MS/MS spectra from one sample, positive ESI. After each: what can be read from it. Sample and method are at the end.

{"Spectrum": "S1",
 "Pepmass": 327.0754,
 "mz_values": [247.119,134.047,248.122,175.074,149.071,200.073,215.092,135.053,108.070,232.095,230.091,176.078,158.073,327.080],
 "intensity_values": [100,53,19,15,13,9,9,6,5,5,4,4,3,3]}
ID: Neutral losses: SO3 to 247.119. Ranked ion formulas (unconfirmed): C12H15N4O5S+ 0.26. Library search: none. RT 2.6 min.

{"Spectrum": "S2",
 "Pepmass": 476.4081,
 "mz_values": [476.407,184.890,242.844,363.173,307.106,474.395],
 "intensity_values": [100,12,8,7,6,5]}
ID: Ion formula C28H55NNaO3+; adduct and structure open. This ion alone may not settle the call. RT 9.2 min.

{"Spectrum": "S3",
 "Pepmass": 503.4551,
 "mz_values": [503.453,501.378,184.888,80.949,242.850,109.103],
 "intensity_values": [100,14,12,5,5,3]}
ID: Ion formula C30H60N2NaO2+; adduct and structure open. This ion alone may not settle the call. RT 10.0 min.

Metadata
Mass spectrometer: maXis
Sample metadata: run type: blank
Study: SEED - Saliva Metabolomics
Keywords: SEED, Saliva
